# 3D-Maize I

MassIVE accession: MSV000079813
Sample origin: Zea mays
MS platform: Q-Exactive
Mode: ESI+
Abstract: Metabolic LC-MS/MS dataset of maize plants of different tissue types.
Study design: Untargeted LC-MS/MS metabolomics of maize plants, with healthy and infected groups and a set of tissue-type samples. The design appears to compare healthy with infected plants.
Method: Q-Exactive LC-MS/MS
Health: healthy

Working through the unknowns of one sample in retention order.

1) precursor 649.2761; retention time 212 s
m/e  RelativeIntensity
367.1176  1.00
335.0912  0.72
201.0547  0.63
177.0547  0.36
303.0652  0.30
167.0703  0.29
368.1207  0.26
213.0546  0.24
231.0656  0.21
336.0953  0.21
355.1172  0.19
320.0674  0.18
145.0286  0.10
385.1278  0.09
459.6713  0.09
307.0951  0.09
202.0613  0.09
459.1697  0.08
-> Likely formula C35H40N2O10 ([M+H]+, ion C35H41N2O10+). Estimated probability 0.85.
Chance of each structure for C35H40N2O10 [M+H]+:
COc1cc(C=CC(=O)NCCCCNC(=O)C=Cc2cc(OC)c3c(c2)C(CO)C(c2cc(OC)c(O)c(OC)c2)O3)ccc1O (in silico), p=10%
something else, p=90%
Assigned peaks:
385.1278 C21H21O7+
367.1176 C21H19O6+
355.1172 C20H19O6+
335.0912 C20H15O5+
320.0674 C19H12O5+•
303.0652 C19H11O4+
231.0656 C13H11O4+
213.0546 C13H9O3+
201.0547 C12H9O3+
177.0547 C10H9O3+
167.0703 C9H11O3+
145.0286 C9H5O2+

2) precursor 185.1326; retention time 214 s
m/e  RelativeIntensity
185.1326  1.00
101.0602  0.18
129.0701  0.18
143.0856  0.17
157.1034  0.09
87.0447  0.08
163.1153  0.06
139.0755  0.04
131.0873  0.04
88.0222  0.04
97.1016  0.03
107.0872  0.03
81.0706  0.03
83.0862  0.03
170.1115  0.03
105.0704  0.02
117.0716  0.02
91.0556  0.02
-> Ion formula probably C14H17+.

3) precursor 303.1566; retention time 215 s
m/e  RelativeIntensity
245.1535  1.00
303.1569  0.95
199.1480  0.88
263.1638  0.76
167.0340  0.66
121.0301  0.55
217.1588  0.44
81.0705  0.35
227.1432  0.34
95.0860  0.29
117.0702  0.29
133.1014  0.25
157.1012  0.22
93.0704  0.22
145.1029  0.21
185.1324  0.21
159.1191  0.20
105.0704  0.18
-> Ion formula probably C16H24NaO4+. Estimated probability 0.69.
Assigned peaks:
303.1569 C16H24NaO4+ (precursor)
245.1535 C16H21O2+ loss of H3NaO2
227.1432 C16H19O+ loss of H5NaO3
217.1588 C15H21O+ loss of CH3NaO3
199.1480 C15H19+ loss of CH5NaO4
185.1324 C14H17+ loss of C2H7NaO4
167.0340 C8H7O4+ loss of C8H17Na
157.1012 C12H13+ loss of C4H11NaO4
133.1014 C10H13+ loss of C6H11NaO4
117.0702 C9H9+ loss of C7H15NaO4
105.0704 C8H9+ loss of C8H15NaO4
95.0860 C7H11+
93.0704 C7H9+
81.0705 C6H9+

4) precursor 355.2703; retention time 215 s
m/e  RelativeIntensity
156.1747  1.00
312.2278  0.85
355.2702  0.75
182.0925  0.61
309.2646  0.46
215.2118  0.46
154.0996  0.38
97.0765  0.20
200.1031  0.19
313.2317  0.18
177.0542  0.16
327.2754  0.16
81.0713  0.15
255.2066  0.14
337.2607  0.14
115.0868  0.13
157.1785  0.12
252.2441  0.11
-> Candidate ion formulas, none certain: C18H35N4O3+ 0.87. If right, neutral C18H34N4O3, [M+H]+. Assuming C18H35N4O3+: fragments: 337.2607 C18H33N4O2+, 327.2754 C17H35N4O2+, 312.2278 C16H30N3O3+, 309.2646 C17H33N4O+, 255.2066 C14H27N2O2+, 252.2441 C15H30N3+, 215.2118 C12H27N2O+, 200.1031 C8H14N3O3+, 182.0925 C8H12N3O2+, 177.0542 C10H9O3+, 156.1747 C10H22N+, 115.0868 C5H11N2O+, 97.0765 C5H9N2+. Losses from the precursor: H2O to 337.2607, CO to 327.2754, CH2O2 to 309.2646.

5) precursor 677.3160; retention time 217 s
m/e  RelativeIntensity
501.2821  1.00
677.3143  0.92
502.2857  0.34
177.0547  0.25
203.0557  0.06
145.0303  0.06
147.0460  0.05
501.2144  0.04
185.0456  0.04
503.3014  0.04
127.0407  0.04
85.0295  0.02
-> Ion formula probably C33H50NaO13+. Estimated probability 0.73.
Assigned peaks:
677.3143 C33H50NaO13+ (precursor)
501.2821 C27H42NaO7+ loss of C6H8O6
203.0557 C8H11O6+
177.0547 C10H9O3+

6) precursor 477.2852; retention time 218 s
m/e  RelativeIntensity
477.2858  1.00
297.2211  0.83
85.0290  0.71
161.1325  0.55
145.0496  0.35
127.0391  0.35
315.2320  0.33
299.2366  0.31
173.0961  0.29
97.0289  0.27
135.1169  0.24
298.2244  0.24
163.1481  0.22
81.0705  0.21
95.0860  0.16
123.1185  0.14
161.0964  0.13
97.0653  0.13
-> Candidate ion formulas, none certain: C27H41O7+ 0.75. If right, neutral C27H40O7, [M+H]+. Assuming C27H41O7+: peaks explained: 315.2320 C21H31O2+, 299.2366 C21H31O+, 297.2211 C21H29O+, 173.0961 C12H13O+, 163.1481 C12H19+, 161.1325 C12H17+, 161.0964 C11H13O+, 145.0496 C6H9O4+, 135.1169 C10H15+, 127.0391 C6H7O3+, 97.0653 C6H9O+, 97.0289 C5H5O2+, 95.0860 C7H11+, 85.0290 C4H5O2+, 81.0705 C6H9+. Losses from the precursor: C6H10O5 to 315.2320, C6H12O6 to 297.2211.

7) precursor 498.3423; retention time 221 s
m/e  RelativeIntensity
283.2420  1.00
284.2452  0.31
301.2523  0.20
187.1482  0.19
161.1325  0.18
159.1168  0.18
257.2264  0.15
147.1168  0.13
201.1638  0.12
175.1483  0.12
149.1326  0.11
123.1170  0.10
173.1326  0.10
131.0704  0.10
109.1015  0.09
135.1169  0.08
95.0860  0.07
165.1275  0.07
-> Likely formula C27H44O7 ([M+NH4]+, ion C27H48NO7+). Likely class: Steroids and steroid derivatives. Estimated probability 0.91.
Chance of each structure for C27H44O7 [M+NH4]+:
CC(OC1OC(CO)C(O)C(O)C1O)C1CCC2C3CC=C4CC(O)CCC4(C)C3CCC12C, p=13%
CC(O)C1CCC2C3CC=C4CC(OC5OC(CO)C(O)C(O)C5O)CCC4(C)C3CCC12C (in silico), p=7%
something else, p=80%
Assigned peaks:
301.2523 C21H33O+ loss of C6H15NO6
257.2264 C19H29+
201.1638 C15H21+
187.1482 C14H19+
175.1483 C13H19+
173.1326 C13H17+
165.1275 C11H17O+
161.1325 C12H17+
159.1168 C12H15+
149.1326 C11H17+
147.1168 C11H15+
135.1169 C10H15+
131.0704 C6H11O3+
123.1170 C9H15+
109.1015 C8H13+
95.0860 C7H11+

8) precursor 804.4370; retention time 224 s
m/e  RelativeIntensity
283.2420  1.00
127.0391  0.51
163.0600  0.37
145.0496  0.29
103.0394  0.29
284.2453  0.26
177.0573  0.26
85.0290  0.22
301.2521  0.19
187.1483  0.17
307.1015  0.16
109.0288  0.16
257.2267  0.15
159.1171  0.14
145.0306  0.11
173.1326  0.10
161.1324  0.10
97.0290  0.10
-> Ion formula probably C39H66NO16+. Estimated probability 0.78.
Assigned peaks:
307.1015 C12H19O9+
301.2521 C21H33O+
283.2420 C21H31+
257.2267 C19H29+
187.1483 C14H19+
177.0573 C13H7N+•
173.1326 C13H17+
163.0600 C6H11O5+
161.1324 C12H17+
159.1171 C12H15+
145.0496 C6H9O4+
127.0391 C6H7O3+
109.0288 C6H5O2+
103.0394 C4H7O3+
97.0290 C5H5O2+
85.0290 C4H5O2+

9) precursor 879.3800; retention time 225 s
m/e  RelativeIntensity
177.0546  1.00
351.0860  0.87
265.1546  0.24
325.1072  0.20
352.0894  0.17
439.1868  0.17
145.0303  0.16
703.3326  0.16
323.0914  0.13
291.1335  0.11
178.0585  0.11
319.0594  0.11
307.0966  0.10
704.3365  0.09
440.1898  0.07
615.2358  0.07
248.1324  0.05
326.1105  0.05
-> Likely formula C48H54N4O12 ([M+H]+, ion C48H55N4O12+). Estimated probability 0.86.
Assigned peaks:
615.2358 C34H35N2O9+
439.1868 C24H27N2O6+
351.0860 C20H15O6+
325.1072 C19H17O5+
323.0914 C19H15O5+
307.0966 C19H15O4+
291.1335 C15H19N2O4+
265.1546 C14H21N2O3+
177.0546 C10H9O3+

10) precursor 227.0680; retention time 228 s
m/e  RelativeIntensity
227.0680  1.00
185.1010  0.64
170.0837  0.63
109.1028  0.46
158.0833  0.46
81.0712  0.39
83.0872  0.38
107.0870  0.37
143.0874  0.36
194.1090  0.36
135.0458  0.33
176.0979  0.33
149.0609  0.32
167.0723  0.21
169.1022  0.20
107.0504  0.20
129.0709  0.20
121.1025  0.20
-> By mass alone: 129.0709 C10H9+.

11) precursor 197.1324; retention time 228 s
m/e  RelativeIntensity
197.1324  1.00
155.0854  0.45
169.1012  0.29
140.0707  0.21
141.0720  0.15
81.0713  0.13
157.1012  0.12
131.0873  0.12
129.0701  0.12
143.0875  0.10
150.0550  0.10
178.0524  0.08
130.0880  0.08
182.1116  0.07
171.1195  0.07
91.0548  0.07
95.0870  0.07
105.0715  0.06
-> Composition C15H17+; not identified further. This ion alone may not settle the call.

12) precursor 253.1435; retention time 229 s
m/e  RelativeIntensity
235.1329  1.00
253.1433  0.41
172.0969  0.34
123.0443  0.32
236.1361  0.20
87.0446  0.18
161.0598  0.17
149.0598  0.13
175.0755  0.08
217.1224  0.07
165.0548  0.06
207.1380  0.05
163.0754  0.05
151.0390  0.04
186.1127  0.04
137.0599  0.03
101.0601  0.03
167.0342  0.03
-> Likely formula C14H20O4 ([M+H]+, ion C14H21O4+). Estimated probability 0.84.
Chance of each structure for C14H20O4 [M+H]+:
2,4-dihydroxy-6-(5-methylhexyl)benzoic acid, CC(C)CCCCc1cc(O)cc(O)c1C(=O)O, p=16%
2-heptyl-4,6-dihydroxybenzoic acid, CCCCCCCc1cc(O)cc(O)c1C(=O)O (in silico), p=11%
something else, p=73%
Assigned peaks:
253.1433 C14H21O4+ (precursor)
235.1329 C14H19O3+ loss of H2O
217.1224 C14H17O2+ loss of 2 H2O
207.1380 C13H19O2+ loss of CH2O2
175.0755 C11H11O2+ loss of C3H10O2
165.0548 C9H9O3+ loss of C5H12O
163.0754 C10H11O2+ loss of C4H10O2
151.0390 C8H7O3+ loss of C6H14O
149.0598 C9H9O2+ loss of C5H12O2
123.0443 C7H7O2+ loss of C7H14O2
87.0446 C4H7O2+ loss of C10H14O2

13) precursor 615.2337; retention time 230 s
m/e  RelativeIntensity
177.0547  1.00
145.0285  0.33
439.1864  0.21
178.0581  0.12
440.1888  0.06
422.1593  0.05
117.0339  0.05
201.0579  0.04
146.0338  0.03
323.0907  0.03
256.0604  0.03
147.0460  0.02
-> Ion formula probably C34H35N2O9+. Estimated probability 0.78.
Assigned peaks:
439.1864 C24H27N2O6+ loss of C10H8O3
422.1593 C24H24NO6+ loss of C10H11NO3
177.0547 C10H9O3+
145.0285 C9H5O2+
117.0339 C8H5O+

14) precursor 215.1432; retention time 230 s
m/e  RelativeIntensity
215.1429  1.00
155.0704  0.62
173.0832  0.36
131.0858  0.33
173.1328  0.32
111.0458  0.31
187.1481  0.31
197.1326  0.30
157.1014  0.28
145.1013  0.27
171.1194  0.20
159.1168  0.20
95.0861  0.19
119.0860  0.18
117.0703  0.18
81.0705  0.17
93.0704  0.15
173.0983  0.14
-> Composition C15H19O+; not identified further.

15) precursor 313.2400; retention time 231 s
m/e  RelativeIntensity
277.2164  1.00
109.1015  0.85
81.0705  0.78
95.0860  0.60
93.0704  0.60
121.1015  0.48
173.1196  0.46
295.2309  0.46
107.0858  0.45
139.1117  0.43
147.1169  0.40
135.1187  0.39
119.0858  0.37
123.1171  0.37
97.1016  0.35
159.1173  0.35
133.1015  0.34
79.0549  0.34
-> Losses from the precursor: H2O to 295.2309. By mass alone: 123.1171 C9H15+, 121.1015 C9H13+, 109.1015 C8H13+, 107.0858 C8H11+, 97.1016 C7H13+, 95.0860 C7H11+, 93.0704 C7H9+, 81.0705 C6H9+, 79.0549 C6H7+.

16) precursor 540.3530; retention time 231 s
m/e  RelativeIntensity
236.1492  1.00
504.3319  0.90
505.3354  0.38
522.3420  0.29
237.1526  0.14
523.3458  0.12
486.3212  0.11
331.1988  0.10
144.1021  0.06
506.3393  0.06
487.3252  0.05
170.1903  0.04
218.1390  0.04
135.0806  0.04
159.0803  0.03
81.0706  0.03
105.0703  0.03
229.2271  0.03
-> Ion formula probably C29H50NO8+. Estimated probability 0.67.
Assigned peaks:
522.3420 C29H48NO7+ loss of H2O
504.3319 C29H46NO6+ loss of 2 H2O
486.3212 C29H44NO5+ loss of 3 H2O
236.1492 C10H22NO5+
218.1390 C10H20NO4+
170.1903 C11H24N+
144.1021 C7H14NO2+
135.0806 C9H11O+

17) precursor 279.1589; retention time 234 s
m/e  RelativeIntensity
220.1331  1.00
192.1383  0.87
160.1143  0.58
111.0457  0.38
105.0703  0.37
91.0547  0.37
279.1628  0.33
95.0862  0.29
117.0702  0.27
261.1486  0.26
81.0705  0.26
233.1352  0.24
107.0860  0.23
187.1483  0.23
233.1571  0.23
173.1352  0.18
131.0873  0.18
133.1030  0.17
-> Composition C16H23O4+; not identified further.

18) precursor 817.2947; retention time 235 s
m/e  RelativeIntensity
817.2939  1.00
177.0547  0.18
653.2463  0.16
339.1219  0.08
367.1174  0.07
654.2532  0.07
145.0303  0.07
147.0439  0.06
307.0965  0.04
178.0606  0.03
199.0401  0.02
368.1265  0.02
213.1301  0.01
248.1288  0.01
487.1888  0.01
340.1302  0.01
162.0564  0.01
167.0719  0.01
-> Ion formula probably C44H46N2NaO12+. This ion alone may not settle the call. Estimated probability 0.69.
Assigned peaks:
817.2939 C44H46N2NaO12+ (precursor)
653.2463 C35H38N2NaO9+ loss of C9H8O3
368.1265 C22H19NNaO3+
340.1302 C21H19NNaO2+
307.0965 C19H15O4+
248.1288 C14H18NO3+
199.0401 C12H7O3+
177.0547 C10H9O3+
147.0439 C9H7O2+

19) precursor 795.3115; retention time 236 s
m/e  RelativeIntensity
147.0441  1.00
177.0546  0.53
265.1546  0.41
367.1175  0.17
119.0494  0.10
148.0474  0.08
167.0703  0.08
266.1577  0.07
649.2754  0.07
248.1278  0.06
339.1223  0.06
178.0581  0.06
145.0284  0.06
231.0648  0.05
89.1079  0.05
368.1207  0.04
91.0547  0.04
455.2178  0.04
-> Ion formula probably C44H47N2O12+. Estimated probability 0.70.
Assigned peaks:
649.2754 C35H41N2O10+ loss of C9H6O2
455.2178 C25H31N2O6+
367.1175 C21H19O6+
339.1223 C20H19O5+
265.1546 C14H21N2O3+
248.1278 C14H18NO3+
231.0648 C13H11O4+
177.0546 C10H9O3+
167.0703 C9H11O3+
147.0441 C9H7O2+
145.0284 C9H5O2+
119.0494 C8H7O+
91.0547 C7H7+
89.1079 C4H13N2+

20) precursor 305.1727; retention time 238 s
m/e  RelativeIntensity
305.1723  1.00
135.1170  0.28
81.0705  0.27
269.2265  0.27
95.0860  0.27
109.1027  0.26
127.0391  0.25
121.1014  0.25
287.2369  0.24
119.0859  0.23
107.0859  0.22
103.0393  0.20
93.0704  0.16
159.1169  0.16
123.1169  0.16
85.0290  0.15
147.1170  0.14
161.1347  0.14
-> By mass alone: 147.1170 C11H15+, 135.1170 C10H15+, 123.1169 C9H15+, 121.1014 C9H13+, 119.0859 C9H11+, 107.0859 C8H11+, 103.0393 C4H7O3+, 95.0860 C7H11+, 93.0704 C7H9+, 85.0290 C4H5O2+, 81.0705 C6H9+.

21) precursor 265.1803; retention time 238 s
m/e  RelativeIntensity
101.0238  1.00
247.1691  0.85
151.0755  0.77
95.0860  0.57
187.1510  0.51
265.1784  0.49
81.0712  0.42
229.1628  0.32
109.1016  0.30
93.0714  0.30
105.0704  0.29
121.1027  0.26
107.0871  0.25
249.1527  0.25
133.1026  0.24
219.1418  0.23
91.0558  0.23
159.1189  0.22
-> Composition C16H25O3+; not identified further.

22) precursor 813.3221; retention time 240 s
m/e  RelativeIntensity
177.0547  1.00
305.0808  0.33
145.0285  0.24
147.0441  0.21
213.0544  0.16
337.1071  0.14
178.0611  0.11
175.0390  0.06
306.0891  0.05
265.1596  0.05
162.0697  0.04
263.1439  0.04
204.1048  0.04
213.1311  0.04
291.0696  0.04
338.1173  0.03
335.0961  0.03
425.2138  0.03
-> Ion formula probably C44H49N2O13+. This ion alone may not settle the call. Estimated probability 0.61.
Assigned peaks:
337.1071 C20H17O5+
305.0808 C19H13O4+
265.1596 C19H21O+
213.0544 C13H9O3+
177.0547 C10H9O3+
175.0390 C10H7O3+
147.0441 C9H7O2+
145.0285 C9H5O2+

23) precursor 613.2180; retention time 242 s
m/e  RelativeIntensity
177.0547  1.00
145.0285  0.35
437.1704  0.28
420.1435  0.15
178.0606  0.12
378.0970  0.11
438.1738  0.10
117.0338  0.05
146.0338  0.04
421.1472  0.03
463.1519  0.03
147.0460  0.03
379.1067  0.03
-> Ion formula probably C34H33N2O9+. Estimated probability 0.63.
Assigned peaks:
437.1704 C24H25N2O6+ loss of C10H8O3
420.1435 C24H22NO6+ loss of C10H11NO3
378.0970 C21H16NO6+
177.0547 C10H9O3+
145.0285 C9H5O2+
117.0338 C8H5O+

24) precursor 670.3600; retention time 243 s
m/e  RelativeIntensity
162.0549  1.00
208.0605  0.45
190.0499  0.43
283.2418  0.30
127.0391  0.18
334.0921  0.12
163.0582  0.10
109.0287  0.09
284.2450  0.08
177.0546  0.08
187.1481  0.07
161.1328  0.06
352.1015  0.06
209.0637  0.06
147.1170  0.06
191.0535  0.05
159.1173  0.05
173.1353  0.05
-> By mass alone: 161.1328 C12H17+, 147.1170 C11H15+, 109.0287 C6H5O2+.

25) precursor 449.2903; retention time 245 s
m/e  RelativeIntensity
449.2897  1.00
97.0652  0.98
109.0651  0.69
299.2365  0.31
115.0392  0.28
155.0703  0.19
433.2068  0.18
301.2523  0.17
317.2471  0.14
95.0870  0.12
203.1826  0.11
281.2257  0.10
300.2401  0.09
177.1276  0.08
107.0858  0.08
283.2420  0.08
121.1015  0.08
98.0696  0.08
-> Likely formula C26H40O6 ([M+H]+, ion C26H41O6+). Estimated probability 0.77.
Chance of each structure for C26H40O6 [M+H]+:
CC(OC1OCC(O)C(O)C1O)C1CCC2C3CCC4=CC(=O)CCC4(C)C3CCC12C (in silico), p=11%
something else, p=89%
Assigned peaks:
449.2897 C26H41O6+ (precursor)
317.2471 C21H33O2+ loss of C5H8O4
301.2523 C21H33O+ loss of C5H8O5
299.2365 C21H31O+ loss of C5H10O5
283.2420 C21H31+ loss of C5H10O6
281.2257 C21H29+ loss of C5H12O6
177.1276 C12H17O+
155.0703 C8H11O3+
121.1015 C9H13+
115.0392 C5H7O3+
109.0651 C7H9O+
107.0858 C8H11+
97.0652 C6H9O+
